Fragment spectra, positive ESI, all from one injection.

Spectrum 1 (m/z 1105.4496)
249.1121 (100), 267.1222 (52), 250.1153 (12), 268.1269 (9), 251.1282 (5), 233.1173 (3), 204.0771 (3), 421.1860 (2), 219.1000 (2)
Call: The ion is C54H73O24+. Another ion of the same compound would help confirm this. Eluted at 2.7 min.

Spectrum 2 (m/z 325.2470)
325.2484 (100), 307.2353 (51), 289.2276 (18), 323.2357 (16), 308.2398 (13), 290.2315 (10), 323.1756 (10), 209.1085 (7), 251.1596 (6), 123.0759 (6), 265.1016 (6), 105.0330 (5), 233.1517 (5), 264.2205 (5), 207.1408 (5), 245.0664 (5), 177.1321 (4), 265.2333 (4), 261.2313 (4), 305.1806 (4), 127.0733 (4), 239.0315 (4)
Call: Neutral losses: H2O to 307.2353. Eluted at 3.4 min.

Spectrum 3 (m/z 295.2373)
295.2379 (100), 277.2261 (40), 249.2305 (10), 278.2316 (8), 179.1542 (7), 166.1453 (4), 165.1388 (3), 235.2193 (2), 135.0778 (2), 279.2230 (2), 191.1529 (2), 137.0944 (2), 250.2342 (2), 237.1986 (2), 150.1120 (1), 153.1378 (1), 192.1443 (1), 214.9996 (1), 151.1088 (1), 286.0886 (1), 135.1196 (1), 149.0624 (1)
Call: Neutral losses: H2O to 277.2261, CH2O2 to 249.2305. Candidate ion formulas, none certain: C17H31N2O2+ (score 0.87, explains 42%). If right, neutral C17H30N2O2, [M+H]+. Assuming C17H31N2O2+: fragments: 277.2261 C17H29N2O+, 249.2305 C16H29N2+, 191.1529 C12H19N2+, 137.0944 C9H13O+. Eluted at 3.8 min.

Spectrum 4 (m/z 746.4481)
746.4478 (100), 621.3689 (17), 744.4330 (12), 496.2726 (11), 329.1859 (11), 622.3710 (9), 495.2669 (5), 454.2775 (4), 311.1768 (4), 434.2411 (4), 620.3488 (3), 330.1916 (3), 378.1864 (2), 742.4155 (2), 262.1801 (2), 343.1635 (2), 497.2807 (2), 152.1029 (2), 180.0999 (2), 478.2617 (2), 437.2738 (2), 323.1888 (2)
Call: Unassigned. Eluted at 4.2 min.

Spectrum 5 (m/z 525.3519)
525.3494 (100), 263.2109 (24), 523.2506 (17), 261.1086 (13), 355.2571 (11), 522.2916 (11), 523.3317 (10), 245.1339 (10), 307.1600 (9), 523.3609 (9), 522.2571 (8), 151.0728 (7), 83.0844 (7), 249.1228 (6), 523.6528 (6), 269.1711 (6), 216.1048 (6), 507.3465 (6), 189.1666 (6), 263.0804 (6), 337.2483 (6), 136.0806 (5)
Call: Small ions: 83.0844 C6H11+. Eluted at 4.2 min.

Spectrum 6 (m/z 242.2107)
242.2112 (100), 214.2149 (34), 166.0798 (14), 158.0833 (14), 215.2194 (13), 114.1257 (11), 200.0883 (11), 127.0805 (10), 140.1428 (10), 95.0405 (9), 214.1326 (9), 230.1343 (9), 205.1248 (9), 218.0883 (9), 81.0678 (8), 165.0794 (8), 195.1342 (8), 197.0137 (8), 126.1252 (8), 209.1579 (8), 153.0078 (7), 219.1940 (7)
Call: Neutral losses: CO to 214.2149. Small ions: 140.1428 C9H18N+. Eluted at 4.8 min.

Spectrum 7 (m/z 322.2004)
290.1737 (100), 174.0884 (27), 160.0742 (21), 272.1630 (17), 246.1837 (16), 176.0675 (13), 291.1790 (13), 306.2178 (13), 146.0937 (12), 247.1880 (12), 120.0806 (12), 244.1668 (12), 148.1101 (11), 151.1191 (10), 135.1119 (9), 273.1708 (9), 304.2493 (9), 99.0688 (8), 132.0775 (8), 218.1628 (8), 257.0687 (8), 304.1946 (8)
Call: Likely formula C18H27NO4 ([M+H]+, ion C18H28NO4+). Estimated probability 0.79. Eluted at 5.0 min.
Peak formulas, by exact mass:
m/z 290.1737 C17H24NO3+ loss of CH4O
m/z 272.1630 C17H22NO2+ loss of CH6O2
m/z 246.1837 C16H24NO+ loss of C2H4O3
m/z 244.1668 C16H22NO+ loss of C2H6O3
m/z 160.0742 C10H10NO+
m/z 148.1101 C10H14N+
m/z 120.0806 C8H10N+

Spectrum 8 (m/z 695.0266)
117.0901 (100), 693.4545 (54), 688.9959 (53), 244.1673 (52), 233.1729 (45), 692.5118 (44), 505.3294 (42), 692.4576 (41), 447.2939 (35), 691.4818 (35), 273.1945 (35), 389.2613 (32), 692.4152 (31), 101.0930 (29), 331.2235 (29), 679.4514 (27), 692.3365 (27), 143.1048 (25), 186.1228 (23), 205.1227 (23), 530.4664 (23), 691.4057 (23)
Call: Small ions: 117.0901 C6H13O2+. Eluted at 8.1 min.

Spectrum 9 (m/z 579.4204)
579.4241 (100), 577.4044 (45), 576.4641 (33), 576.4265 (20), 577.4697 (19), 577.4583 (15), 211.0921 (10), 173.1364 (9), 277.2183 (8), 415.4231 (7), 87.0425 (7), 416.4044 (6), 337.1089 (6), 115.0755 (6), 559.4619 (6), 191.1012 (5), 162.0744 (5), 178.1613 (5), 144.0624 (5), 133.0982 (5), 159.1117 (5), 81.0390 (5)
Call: Small ions: 159.1117 C7H15N2O2+. Eluted at 8.7 min.

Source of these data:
Organism: Homo sapiens
Mass spectrometer: maXis
Preparation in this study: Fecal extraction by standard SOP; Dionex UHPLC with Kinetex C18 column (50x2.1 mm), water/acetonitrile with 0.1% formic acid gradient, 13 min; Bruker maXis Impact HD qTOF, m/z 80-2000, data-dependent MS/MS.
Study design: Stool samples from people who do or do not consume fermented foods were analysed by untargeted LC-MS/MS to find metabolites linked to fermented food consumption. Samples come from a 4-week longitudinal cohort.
Sample: material: feces
Title: Danone fermentation study
Repository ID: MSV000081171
